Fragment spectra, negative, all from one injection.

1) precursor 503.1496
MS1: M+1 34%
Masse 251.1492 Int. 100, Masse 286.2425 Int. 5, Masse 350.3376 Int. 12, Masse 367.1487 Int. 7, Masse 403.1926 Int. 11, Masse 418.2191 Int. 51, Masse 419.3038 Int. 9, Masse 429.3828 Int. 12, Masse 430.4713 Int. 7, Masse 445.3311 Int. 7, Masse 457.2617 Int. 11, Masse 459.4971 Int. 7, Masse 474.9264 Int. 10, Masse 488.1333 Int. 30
Tentative composition C32H23O6-. Some main peaks are unassigned, so the spectrum may be mixed. RT = 72.8 min CE 35.

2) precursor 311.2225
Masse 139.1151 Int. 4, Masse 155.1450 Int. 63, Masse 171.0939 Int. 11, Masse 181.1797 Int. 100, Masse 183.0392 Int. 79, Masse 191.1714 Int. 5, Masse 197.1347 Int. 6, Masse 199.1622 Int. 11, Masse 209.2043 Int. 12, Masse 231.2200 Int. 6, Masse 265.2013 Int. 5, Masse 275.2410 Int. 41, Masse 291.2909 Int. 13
Tentative composition C18H31O4-. Some main peaks are unassigned, so the spectrum may be mixed. RT = 73.3 min CE 35.

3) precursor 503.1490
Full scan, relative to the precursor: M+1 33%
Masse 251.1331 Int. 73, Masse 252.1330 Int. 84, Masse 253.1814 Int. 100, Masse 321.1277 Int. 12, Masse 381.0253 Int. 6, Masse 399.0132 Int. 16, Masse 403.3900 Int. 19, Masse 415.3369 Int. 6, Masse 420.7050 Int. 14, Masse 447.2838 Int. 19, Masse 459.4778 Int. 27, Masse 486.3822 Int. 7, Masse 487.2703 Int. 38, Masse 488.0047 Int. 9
Tentative formulas, best first: C24H27N2O8S-, score 0.14. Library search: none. RT = 73.0 min CE 35.

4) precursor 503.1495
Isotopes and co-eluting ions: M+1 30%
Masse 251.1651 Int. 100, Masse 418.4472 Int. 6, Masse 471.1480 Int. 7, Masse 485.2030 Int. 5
Tentative formulas, best first: C32H23O6-, score 0.42. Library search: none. RT = 72.9 min CE 35.

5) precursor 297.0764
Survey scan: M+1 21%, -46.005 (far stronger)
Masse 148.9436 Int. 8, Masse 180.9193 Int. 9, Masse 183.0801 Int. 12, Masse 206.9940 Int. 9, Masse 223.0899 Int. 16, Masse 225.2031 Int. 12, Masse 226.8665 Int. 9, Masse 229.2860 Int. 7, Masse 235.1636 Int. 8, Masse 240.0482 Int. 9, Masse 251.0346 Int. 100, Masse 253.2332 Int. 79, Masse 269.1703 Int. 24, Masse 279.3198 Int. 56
Tentative composition C17H13O5-. Some main peaks are unassigned, so the spectrum may be mixed. RT = 73.0 min CE 35.

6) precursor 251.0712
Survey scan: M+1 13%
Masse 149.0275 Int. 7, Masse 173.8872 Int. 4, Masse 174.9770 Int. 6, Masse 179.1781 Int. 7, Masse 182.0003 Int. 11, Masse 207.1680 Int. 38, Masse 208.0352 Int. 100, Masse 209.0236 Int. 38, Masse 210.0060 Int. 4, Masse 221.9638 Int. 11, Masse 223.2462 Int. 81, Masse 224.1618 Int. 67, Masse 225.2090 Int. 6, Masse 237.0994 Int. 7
Tentative composition C16H11O3-. A better scan would help confirm this. RT = 72.8 min CE 35.

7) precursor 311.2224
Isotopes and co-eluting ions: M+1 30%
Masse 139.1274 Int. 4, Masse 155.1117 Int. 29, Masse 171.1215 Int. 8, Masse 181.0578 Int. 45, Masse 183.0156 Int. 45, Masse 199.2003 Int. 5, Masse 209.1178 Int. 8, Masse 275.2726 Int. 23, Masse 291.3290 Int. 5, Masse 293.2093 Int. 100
Ion C18H31O4-, likely [M-H]- of C18H32O4; structure open. Some main peaks are unassigned, so the spectrum may be mixed. RT = 73.2 min CE 35.

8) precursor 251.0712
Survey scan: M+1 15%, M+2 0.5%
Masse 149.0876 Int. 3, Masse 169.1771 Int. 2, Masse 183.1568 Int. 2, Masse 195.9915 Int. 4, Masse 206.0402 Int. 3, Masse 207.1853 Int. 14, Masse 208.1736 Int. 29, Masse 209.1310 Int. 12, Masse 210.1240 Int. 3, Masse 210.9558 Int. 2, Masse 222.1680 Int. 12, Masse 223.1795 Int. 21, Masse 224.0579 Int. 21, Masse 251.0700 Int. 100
Tentative composition C16H11O3-. A better scan would help confirm this. Some main peaks are unassigned, so the spectrum may be mixed. RT = 72.8 min CE 35.

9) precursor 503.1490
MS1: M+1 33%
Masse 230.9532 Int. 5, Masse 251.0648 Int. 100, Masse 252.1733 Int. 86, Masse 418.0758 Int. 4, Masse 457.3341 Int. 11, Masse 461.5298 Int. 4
Tentative formulas, best first: C24H27N2O8S-, score 0.32. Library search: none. RT = 73.0 min CE 35.

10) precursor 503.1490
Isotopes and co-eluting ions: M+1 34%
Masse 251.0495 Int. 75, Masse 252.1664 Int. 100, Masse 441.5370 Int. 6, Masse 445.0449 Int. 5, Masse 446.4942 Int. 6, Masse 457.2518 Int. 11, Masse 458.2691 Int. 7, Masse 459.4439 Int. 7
Tentative formulas, best first: C24H27N2O8S-, score 0.14. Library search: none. RT = 72.9 min CE 35.

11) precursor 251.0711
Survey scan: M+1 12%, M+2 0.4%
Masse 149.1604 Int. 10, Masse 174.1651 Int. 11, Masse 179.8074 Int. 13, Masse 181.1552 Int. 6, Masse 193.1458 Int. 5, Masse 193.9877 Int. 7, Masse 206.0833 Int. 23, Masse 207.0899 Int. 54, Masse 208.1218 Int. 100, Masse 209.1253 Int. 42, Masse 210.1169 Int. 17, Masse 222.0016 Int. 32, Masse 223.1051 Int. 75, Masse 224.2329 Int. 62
Tentative composition C16H11O3-. A better scan would help confirm this. RT = 72.9 min CE 35.

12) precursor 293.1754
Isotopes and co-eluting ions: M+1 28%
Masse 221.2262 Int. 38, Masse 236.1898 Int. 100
Tentative composition C17H25O4-. Some main peaks are unassigned, so the spectrum may be mixed. RT = 73.3 min CE 35.

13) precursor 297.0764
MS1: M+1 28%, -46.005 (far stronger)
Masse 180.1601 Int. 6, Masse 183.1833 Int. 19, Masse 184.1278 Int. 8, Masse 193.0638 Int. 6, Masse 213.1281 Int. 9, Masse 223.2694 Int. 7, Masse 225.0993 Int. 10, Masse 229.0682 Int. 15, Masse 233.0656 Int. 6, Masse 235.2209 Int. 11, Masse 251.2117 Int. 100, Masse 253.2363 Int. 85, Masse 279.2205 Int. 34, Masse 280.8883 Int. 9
Tentative composition C17H13O5-. A better scan would help confirm this. Some main peaks are unassigned, so the spectrum may be mixed. RT = 73.1 min CE 35.

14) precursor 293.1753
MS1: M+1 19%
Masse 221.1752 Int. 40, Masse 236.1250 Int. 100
Tentative composition C17H25O4-. Some main peaks are unassigned, so the spectrum may be mixed. RT = 73.3 min CE 35.

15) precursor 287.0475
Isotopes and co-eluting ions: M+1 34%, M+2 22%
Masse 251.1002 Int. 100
Tentative composition C16H12ClO3-. A better scan would help confirm this. Some main peaks are unassigned, so the spectrum may be mixed. RT = 73.1 min CE 35.

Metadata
Listed for the study as a whole: Petroselinum crispum, blank sample
MS platform: LTQ-FT (Thermo Fisher Scientific)
Sample metadata: cultivar: Paramount; organism: Petroselinum crispum; tissue: shoot
Data set: LC-MS analysis of parsley
Accession: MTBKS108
